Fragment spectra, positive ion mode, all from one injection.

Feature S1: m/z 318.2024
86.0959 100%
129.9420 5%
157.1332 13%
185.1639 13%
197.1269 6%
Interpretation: C14H28N3O5+; most likely C14H27N3O5 as [M+H]+. No structure assigned. Confidence 0.71. Elutes at 204 s.
Structure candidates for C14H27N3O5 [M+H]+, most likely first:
0.16 Leu-Val-Ser, CC(C)CC(N)C(=O)NC(C(=O)NC(CO)C(=O)O)C(C)C
0.04 Val-Ile-Ser, CCC(C)C(NC(=O)C(N)C(C)C)C(=O)NC(CO)C(=O)O
0.80 not listed
Peak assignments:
86.0959: C5H12N+
157.1332: C8H17N2O+
185.1639: C10H21N2O+
197.1269: C10H17N2O2+

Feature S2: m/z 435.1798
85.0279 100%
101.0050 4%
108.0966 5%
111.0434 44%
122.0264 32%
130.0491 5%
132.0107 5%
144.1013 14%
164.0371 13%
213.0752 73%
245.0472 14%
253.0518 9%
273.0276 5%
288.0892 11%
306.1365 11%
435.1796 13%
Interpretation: Neutral losses: C5H7NO3 to 306.1365. Candidate ion formulas, none certain: C18H31N2O8S+ (88% of fragment height). If C18H31N2O8S+: assigned ions: 306.1365 C13H24NO5S+, 288.0892 C12H18NO5S+, 245.0472 C10H13O5S+, 213.0752 C10H13O5+, 164.0371 C5H10NO3S+, 144.1013 C7H14NO2+, 132.0107 C4H6NO2S+, 130.0491 C5H8NO3+, 122.0264 C3H8NO2S+, 111.0434 C6H7O2+, 101.0050 C4H5OS+, 85.0279 C4H5O2+. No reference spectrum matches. Elutes at 219 s.

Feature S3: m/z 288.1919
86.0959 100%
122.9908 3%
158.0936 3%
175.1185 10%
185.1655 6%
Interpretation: C13H26N3O4+; most likely C13H25N3O4 as [M+H]+. No structure assigned. Confidence 0.84. Elutes at 203 s.
Peak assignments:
86.0959: C5H12N+

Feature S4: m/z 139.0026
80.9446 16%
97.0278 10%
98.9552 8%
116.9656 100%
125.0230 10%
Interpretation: Reads as inorganic or metal-containing ion. Confidence 0.80. Elutes at 213 s.

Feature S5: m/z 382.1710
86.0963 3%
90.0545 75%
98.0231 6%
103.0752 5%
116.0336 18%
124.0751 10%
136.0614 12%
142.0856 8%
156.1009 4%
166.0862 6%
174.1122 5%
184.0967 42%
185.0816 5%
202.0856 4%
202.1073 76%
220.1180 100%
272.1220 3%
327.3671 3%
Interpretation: Tentatively CC(C)(COC1OC(CO)C(O)C(O)C1O)C(O)C(=O)NCCC(=O)O or a related isomer (C15H27NO10, [M+H]+). Class: Fatty Acyls. Confidence 0.68. Elutes at 219 s.
Structure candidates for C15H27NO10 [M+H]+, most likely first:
0.20 CC(C)(COC1OC(CO)C(O)C(O)C1O)C(O)C(=O)NCCC(=O)O
0.80 not listed
Peak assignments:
90.0545: C3H8NO2+
98.0231: C4H4NO2+
103.0752: C5H11O2+
116.0336: C4H6NO3+
124.0751: C7H10NO+
142.0856: C7H12NO2+
166.0862: C9H12NO2+
174.1122: C8H16NO3+
184.0967: C9H14NO3+
202.0856: C12H12NO2+
202.1073: C9H16NO4+
220.1180: C9H18NO5+

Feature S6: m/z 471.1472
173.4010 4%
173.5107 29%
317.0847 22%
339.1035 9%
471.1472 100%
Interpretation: C19H28NaO12+; most likely C19H28O12 as [M+Na]+. No structure assigned. Elutes at 216 s.

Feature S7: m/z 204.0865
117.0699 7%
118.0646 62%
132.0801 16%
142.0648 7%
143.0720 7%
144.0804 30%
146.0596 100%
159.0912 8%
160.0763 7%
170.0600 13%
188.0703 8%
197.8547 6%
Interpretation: Ion formula probably C8H14NO5+. The call may need more than this one scan. Much of the strong signal is not assigned to this ion. Elutes at 196 s.

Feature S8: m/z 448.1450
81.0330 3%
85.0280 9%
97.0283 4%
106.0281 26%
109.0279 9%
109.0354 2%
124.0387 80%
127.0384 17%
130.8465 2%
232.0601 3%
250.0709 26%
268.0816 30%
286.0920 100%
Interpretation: C18H26NO12+; most likely C18H25NO12 as [M+H]+. No structure assigned. Confidence 0.99. Elutes at 191 s.
Structure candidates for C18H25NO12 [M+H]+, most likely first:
0.16 O=C(OCC1OC(OC2(CO)OC(CO)C(O)C2O)C(O)C(O)C1O)c1cccnc1 (in silico)
0.05 O=C(OCC1OC(OC2OC(CO)C(O)C(O)C2O)C(O)C(O)C1O)c1cccnc1 (in silico)
0.79 not listed
Peak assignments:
85.0280: C4H5O2+
97.0283: C5H5O2+
106.0281: C6H4NO+
109.0279: C6H5O2+
124.0387: C6H6NO2+
127.0384: C6H7O3+
250.0709: C12H12NO5+

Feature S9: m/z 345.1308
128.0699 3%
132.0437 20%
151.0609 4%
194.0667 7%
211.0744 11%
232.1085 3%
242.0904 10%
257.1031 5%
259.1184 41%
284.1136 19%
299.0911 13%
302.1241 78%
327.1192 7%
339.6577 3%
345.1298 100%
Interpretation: Probably not a sample metabolite as such: calcium adduct ion, CaC11H26N2O6Na+. Confidence 0.56. Elutes at 210 s.

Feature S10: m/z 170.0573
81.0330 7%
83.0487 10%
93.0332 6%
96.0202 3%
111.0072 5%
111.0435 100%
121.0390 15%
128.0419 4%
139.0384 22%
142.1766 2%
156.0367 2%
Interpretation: Low-mass fragments fit 139.0384 C7H7O3+, 111.0435 C6H7O2+, 111.0072 C5H3O3+, 93.0332 C6H5O+, 81.0330 C5H5O+. Candidate ion formulas, none certain: C4H13NO4P+ (67% of fragment height). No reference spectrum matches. Elutes at 202 s.

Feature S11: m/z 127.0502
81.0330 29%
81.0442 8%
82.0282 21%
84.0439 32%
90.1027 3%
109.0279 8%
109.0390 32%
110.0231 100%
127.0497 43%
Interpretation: Likely Thymine, Cc1cnc(O)nc1O (C5H6N2O2, [M+H]+). Confidence 0.88. Elutes at 200 s.
Structure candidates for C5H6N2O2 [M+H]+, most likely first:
0.88 Thymine, Cc1cnc(O)nc1O
0.12 not listed
Peak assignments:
81.0442: C4H5N2+ (CH2O2 lost)
82.0282: C4H4NO+ (CH3NO lost)
84.0439: C4H6NO+ (HNCO lost)
109.0390: C5H5N2O+ (H2O lost)
110.0231: C5H4NO2+ (NH3 lost)
127.0497: C5H7N2O2+ precursor

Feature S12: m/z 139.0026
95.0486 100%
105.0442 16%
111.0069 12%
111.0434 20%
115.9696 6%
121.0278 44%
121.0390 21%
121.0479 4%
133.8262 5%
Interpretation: Ion formula probably C6H3O4+. Possibly formed in the source. Much of the strong signal is not assigned to this ion. Elutes at 192 s.

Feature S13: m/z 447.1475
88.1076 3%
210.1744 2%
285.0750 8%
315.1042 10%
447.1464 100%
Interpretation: Ion formula probably C17H28NaO12+. This ion alone may not settle the call. Elutes at 212 s.

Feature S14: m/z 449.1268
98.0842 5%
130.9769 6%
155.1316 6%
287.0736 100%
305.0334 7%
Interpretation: Ion formula probably C16H26NaO13+. Elutes at 209 s.

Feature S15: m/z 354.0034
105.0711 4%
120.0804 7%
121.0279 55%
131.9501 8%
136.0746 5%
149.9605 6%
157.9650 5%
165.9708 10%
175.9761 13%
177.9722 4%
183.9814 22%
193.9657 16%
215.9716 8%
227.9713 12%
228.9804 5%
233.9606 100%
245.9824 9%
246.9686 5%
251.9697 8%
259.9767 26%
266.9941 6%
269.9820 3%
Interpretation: Reads as inorganic or metal-containing ion. Confidence 0.80. Elutes at 199 s.

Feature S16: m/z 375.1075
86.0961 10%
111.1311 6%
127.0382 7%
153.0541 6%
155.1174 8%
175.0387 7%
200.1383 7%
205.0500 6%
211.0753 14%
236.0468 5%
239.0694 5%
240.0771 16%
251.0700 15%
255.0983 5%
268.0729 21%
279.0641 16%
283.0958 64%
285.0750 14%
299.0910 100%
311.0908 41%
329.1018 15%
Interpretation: Neutral losses: CH2O2 to 329.1018, CH2O2 + H2O to 311.0908. Low-mass fragments fit 155.1174 C8H15N2O+, 153.0541 C8H9O3+, 127.0382 C6H7O3+, 86.0961 C5H12N+. No confident formula. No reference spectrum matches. Elutes at 208 s.

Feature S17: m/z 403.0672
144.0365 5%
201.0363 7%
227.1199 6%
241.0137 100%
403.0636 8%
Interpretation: Ion formula probably C14H20NaO10S+. Confidence 0.50. Elutes at 200 s.
Peak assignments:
241.0137: C8H10NaO5S+
403.0636: C14H20NaO10S+ precursor

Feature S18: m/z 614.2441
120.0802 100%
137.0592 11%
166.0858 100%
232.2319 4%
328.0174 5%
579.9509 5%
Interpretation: Candidate ion formulas, none certain: C28H40NO14+ (78% of fragment height). If right, neutral C28H36O14, [M+NH4]+. If C28H40NO14+: assigned ions: 166.0858 C9H12NO2+, 137.0592 C8H9O2+. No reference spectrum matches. Elutes at 218 s.

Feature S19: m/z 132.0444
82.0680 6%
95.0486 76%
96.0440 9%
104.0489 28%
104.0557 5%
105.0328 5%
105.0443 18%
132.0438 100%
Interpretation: C8H6NO+; most likely C8H5NO as [M+H]+. No structure assigned. Elutes at 194 s.

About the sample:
Sample origin: Sorghum bicolor
Mass spectrometer: Orbitrap Fusion
Preparation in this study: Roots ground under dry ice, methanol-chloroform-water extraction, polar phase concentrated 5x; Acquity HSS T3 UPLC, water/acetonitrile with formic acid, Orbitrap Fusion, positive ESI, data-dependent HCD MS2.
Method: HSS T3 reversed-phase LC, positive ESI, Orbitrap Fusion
Material: root
Strain: accession PI29
Title: Sorghum Root Metabolomics
Accession: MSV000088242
